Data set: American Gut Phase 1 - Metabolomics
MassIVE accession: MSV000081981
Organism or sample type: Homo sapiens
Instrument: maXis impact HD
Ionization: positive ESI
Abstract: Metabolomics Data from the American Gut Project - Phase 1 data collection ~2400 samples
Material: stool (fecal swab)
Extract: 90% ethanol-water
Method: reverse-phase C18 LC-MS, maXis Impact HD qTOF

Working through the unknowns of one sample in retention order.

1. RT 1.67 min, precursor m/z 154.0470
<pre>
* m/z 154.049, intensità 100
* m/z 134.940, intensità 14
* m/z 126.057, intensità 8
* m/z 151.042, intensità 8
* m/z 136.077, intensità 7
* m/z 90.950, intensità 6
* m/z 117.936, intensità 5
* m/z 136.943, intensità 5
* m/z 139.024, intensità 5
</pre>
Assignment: Ion formula probably C5H9NNaO3+. A better scan would help confirm this.

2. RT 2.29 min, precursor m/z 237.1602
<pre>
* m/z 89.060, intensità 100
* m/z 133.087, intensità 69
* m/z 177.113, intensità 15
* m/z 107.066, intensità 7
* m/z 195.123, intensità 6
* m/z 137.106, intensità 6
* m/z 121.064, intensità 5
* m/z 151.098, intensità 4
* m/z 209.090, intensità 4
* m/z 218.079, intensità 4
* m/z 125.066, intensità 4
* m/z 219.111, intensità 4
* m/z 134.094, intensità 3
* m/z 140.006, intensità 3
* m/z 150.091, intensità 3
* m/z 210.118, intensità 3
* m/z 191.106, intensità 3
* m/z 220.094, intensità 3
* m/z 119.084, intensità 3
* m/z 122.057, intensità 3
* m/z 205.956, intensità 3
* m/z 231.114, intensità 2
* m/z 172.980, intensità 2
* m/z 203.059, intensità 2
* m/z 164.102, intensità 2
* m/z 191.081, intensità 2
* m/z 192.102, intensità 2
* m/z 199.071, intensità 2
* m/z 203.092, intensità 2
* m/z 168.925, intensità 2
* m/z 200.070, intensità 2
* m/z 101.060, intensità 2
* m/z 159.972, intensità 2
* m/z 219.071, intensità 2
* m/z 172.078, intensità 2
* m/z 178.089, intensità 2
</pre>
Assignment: Ion formula probably C13H21N2O2+. A better scan would help confirm this.

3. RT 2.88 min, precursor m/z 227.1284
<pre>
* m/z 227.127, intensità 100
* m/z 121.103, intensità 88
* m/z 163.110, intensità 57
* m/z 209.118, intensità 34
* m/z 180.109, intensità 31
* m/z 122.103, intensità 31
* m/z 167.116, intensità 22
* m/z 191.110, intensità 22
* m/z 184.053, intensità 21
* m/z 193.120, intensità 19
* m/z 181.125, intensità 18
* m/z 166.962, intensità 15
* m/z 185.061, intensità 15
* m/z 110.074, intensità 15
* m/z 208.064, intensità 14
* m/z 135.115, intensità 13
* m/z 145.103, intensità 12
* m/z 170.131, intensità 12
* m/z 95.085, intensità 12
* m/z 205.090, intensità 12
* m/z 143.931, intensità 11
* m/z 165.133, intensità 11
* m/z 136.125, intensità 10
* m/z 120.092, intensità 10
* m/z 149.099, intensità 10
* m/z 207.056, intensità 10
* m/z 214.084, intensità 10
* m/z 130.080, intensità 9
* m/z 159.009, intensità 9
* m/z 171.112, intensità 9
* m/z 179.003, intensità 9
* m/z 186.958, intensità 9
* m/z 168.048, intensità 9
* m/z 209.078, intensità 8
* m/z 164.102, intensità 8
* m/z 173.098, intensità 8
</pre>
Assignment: Mass differences fit H2O to 209.118, C5H8O4 to 95.085. By mass alone: 95.085 C7H11+.
